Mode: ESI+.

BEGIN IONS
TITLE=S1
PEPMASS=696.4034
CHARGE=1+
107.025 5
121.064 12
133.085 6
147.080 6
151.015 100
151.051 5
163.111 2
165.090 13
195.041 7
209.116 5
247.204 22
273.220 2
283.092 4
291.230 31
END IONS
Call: Small ions: 133.085 C6H13O3+, 121.064 C8H9O+. Ranked ion formulas (unconfirmed): C33H63NO12P+ (100% of fragment height). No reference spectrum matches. Observed at 16.6 min.

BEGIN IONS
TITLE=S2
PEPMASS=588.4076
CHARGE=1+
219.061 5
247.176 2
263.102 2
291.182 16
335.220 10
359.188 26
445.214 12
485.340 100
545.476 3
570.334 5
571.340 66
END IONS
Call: Ion formula probably C31H58NO9+. A better scan would help confirm this. Some main peaks are unassigned, so the spectrum may be mixed. Observed at 16.5 min.

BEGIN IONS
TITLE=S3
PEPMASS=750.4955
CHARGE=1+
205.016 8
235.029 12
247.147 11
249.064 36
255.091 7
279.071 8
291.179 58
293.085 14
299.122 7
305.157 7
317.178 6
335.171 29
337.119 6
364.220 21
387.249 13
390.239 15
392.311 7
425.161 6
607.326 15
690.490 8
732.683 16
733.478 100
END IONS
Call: Ion formula C38H72NO13+; adduct and structure open. A better scan would help confirm this. Observed at 16.3 min.

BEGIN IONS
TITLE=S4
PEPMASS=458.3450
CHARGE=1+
121.064 71 C8H9O+
133.085 100
135.080 6 C9H11O+
147.080 13 C10H11O+
149.095 6 C10H13O+
165.090 81 C10H13O2+
177.111 14
196.017 3
199.132 16 C11H19O3+
209.116 37 C12H17O3+
227.126 11 C12H19O4+
247.204 27 C17H27O+
268.233 3
270.277 5 C17H36NO+
271.154 9 C14H23O5+
288.287 6 C17H38NO2+
291.230 47
304.281 7
315.178 79 C16H27O6+
316.320 6 C19H42NO2+
440.245 3
441.319 5 C25H45O6+
END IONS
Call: [M+NH4]+ of C25H44O6; a weak lead is CCCCCCC(C)(C)c1ccc(OCCOCCOCCOCCOCCO)cc1 or something close to it. Estimated probability 0.52. Observed at 16.7 min.
Ranked candidates for C25H44O6 [M+NH4]+: 0.32 CCCCCCC(C)(C)c1ccc(OCCOCCOCCOCCOCCO)cc1; 0.11 CCCCCCCCCc1ccc(OCCOCCOCCOCCOCCO)cc1; 0.04 CCCCCC(C)(CC)c1ccc(OCCOCCOCCOCCOCCO)cc1; 0.04 CCC(C)CCC(CC)c1ccc(OCCOCCOCCOCCOCCO)cc1; 0.49 other

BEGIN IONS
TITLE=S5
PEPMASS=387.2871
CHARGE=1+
91.054 26 C7H7+
93.069 36 C7H9+
95.085 34 C7H11+
105.069 22 C8H9+
107.085 23 C8H11+
109.101 15 C8H13+
117.069 13 C9H9+
119.085 29 C9H11+
121.101 23 C9H13+
131.085 24 C10H11+
133.101 22 C10H13+
135.116 14 C10H15+
145.100 14 C11H13+
147.116 13 C11H15+
159.116 9 C12H15+
161.132 7 C12H17+
171.115 4 C13H15+
173.132 7 C13H17+
315.227 12
331.128 7
351.204 100
387.286 70 C25H39O3+ (precursor)
END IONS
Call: Ion formula C25H39O3+; adduct and structure open. Estimated probability 0.99. Observed at 16.4 min.

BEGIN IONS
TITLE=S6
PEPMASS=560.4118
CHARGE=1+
103.038 100 C4H7O3+
121.064 39 C8H9O+
131.069 3
133.085 70
147.064 8 C6H11O4+
147.080 12 C10H11O+
149.095 4
163.111 4 C11H15O+
165.090 50 C10H13O2+
167.106 3
177.111 15
191.105 4
209.116 21 C12H17O3+
235.117 4
247.204 16 C17H27O+
261.220 29 C18H29O+
291.230 24 C19H31O2+
305.246 48 C20H33O2+
315.178 4
349.271 3
359.204 3
403.230 10 C20H35O8+
END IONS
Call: Ion formula probably C30H58NO8+. Estimated probability 0.59. Observed at 16.4 min.
Ranked candidates for C30H54O8 [M+NH4]+: 0.07 CCCCCCCCCCc1ccc(OCCOCCOCCOCCOCCOCCOCCO)cc1 (in silico); 0.03 CCCCCCCC(C)(C)c1ccc(OCCOCCOCCOCCOCCOCCOCCO)cc1 (in silico); 0.90 other

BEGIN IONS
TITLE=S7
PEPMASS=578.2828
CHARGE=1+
95.085 4 C7H11+
109.101 3
120.965 78
121.100 2
135.116 2
145.997 4 C2H6NNaO3P+
164.007 84 C2H8NNaO4P+
176.991 4
222.997 6 C4H9NaO7P+
415.282 59 C26H39O4+
437.264 100 C26H38NaO4+
489.235 41 C25H39NaO6P+
535.240 28 C26H41NaO8P+
578.289 2 C28H46NNaO8P+ (precursor)
END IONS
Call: Ion formula probably C28H46NNaO8P+. Observed at 16.7 min.

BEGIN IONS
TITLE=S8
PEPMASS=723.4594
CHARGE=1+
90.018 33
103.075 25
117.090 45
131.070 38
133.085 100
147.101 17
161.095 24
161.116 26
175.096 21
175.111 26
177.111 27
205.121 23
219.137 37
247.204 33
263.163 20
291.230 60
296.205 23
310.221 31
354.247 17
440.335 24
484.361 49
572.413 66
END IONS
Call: Small ions: 161.116 C8H17O3+, 147.101 C7H15O3+, 133.085 C6H13O3+, 131.070 C6H11O3+, 117.090 C6H13O2+, 103.075 C5H11O2+. Ranked ion formulas (unconfirmed): C35H67N2O13+ (100% of fragment height). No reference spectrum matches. Observed at 16.5 min.

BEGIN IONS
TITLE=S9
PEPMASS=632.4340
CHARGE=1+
177.067 2
219.048 5 C8H11O7+
247.146 3
263.092 2
291.198 16
317.187 2
335.225 13
341.210 2
403.197 19
485.331 3
489.234 6
529.373 100
530.407 3
541.291 2
559.210 7
597.338 4
614.324 5
615.391 25
END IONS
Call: Ion formula probably C33H62NO10+. A better scan would help confirm this. Estimated probability 0.85. Observed at 16.1 min.

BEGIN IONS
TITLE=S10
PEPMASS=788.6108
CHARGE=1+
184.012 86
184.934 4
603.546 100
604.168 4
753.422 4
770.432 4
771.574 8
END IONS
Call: Ion formula probably C44H87NO8P+. Estimated probability 0.81. Observed at 16.6 min.

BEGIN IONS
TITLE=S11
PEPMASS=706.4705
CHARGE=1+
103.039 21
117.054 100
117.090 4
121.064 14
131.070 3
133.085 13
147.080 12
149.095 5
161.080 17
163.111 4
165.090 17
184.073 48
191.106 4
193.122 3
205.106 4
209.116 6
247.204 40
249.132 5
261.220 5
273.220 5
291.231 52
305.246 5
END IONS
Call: Small ions: 149.095 C10H13O+, 133.085 C6H13O3+, 121.064 C8H9O+, 117.054 C5H9O3+, 103.039 C4H7O3+. Formula: undetermined. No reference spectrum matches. Observed at 16.5 min.

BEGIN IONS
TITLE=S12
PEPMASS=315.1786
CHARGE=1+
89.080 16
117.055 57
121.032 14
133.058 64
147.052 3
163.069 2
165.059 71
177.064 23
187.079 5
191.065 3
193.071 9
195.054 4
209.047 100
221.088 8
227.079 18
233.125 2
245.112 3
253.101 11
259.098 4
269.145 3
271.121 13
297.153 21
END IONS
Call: Ion formula C16H27O6+; adduct and structure open. A better scan would help confirm this. Some main peaks are unassigned, so the spectrum may be mixed. Observed at 16.2 min.

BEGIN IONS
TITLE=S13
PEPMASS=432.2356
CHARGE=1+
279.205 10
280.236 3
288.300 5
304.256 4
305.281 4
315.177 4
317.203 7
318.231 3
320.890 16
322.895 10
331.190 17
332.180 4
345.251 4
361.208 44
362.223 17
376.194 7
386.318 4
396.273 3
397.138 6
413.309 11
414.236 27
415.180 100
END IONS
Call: Ion formula probably C24H34NO6+. A better scan would help confirm this. Some main peaks are unassigned, so the spectrum may be mixed. Observed at 16.8 min.

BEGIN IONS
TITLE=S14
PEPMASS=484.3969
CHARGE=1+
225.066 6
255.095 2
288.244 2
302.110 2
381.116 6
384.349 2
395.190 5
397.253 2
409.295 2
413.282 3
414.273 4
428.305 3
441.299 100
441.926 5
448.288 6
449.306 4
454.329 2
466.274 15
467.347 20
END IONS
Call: Ion formula probably C28H54NO5+. A better scan would help confirm this. Some main peaks are unassigned, so the spectrum may be mixed. Observed at 16.5 min.

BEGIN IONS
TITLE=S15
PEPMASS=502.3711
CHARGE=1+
93.070 4 C7H9+
119.085 6 C9H11+
121.064 52 C8H9O+
121.100 4 C9H13+
129.054 5 C6H9O3+
131.085 4 C10H11+
133.085 100
135.080 6 C9H11O+
147.080 17 C10H11O+
149.095 6 C10H13O+
163.111 5 C11H15O+
165.090 74 C10H13O2+
177.111 23
203.178 9 C15H23+
209.116 27 C12H17O3+
247.204 38 C17H27O+
271.153 8 C14H23O5+
291.230 70
315.179 7 C16H27O6+
359.204 33 C18H31O7+
361.271 36
485.344 5 C27H49O7+
END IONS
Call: [M+NH4]+ of C27H48O7; a weak lead is CCCCCCCCCc1ccc(OCCOCCOCCOCCOCCOCCO)cc1 or something close to it. Estimated probability 0.51. Observed at 16.4 min.
Ranked candidates for C27H48O7 [M+NH4]+: 0.37 CCCCCCCCCc1ccc(OCCOCCOCCOCCOCCOCCO)cc1; 0.29 CCCCCCC(C)(C)c1ccc(OCCOCCOCCOCCOCCOCCO)cc1; 0.04 CCC(C)CCC(CC)c1ccc(OCCOCCOCCOCCOCCOCCO)cc1; 0.30 other

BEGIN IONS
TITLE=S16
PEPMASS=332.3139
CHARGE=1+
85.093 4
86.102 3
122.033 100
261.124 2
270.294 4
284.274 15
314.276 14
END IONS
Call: Ion formula C19H42NO3+; adduct and structure open. A better scan would help confirm this. Some main peaks are unassigned, so the spectrum may be mixed. Observed at 16.2 min.

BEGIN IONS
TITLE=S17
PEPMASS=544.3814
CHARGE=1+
184.008 3
209.055 2
219.046 5
291.186 12
315.145 31
333.229 4
335.225 7
401.195 19
403.184 2
404.278 2
421.275 3
441.308 100 C24H43NO6+•
509.326 5
526.356 8
527.352 35
END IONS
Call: Ion formula probably C29H54NO8+. A better scan would help confirm this. Estimated probability 0.69. Observed at 16.8 min.

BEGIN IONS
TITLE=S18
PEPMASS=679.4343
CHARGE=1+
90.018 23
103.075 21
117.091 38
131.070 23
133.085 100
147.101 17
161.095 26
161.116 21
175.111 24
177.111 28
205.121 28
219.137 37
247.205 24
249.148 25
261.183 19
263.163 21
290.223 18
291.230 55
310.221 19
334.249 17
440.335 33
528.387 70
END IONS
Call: Small ions: 161.116 C8H17O3+, 147.101 C7H15O3+, 133.085 C6H13O3+, 131.070 C6H11O3+, 117.091 C6H13O2+, 103.075 C5H11O2+. Formula: undetermined. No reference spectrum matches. Observed at 16.8 min.

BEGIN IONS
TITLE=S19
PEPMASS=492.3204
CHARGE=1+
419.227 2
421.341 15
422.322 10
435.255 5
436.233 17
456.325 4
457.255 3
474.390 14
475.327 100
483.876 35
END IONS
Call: Ion formula probably C28H47NO4P+. Another ion of the same compound would help confirm this. Some main peaks are unassigned, so the spectrum may be mixed. Observed at 16.3 min.

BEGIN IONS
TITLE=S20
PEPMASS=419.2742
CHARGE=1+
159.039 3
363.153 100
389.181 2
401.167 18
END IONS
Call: Ion formula C23H40NaO5+; adduct and structure open. Another ion of the same compound would help confirm this. Observed at 16.3 min.

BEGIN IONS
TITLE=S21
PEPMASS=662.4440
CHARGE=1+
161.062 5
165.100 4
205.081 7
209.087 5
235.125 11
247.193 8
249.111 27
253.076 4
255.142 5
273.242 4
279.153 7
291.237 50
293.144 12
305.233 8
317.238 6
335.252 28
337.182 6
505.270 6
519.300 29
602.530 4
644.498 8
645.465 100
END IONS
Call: Ion formula C34H64NO11+; adduct and structure open. A better scan would help confirm this. Some main peaks are unassigned, so the spectrum may be mixed. Observed at 16.9 min.

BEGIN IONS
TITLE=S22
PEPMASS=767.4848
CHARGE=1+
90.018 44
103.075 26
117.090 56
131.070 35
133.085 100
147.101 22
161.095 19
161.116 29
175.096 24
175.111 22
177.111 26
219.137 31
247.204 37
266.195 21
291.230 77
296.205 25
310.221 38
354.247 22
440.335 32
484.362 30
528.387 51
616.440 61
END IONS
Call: Small ions: 161.116 C8H17O3+, 147.101 C7H15O3+, 133.085 C6H13O3+, 131.070 C6H11O3+, 117.090 C6H13O2+, 103.075 C5H11O2+. Formula: undetermined. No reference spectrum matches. Observed at 16.2 min.

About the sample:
Organism or sample type: Homo sapiens
Mass spectrometer: LTQ Orbitrap Velos
Study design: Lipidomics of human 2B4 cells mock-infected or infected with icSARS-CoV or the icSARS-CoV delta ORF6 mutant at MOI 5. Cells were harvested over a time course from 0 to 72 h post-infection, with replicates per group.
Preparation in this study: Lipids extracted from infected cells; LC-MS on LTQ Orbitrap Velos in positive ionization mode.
Sample: dose: MOI 5; material: cells; time: 12 h post-infection; strain: 2B4; treatment: icSARS-CoV infection; method: lipidomics, positive ionization, LTQ Orbitrap Velos
Data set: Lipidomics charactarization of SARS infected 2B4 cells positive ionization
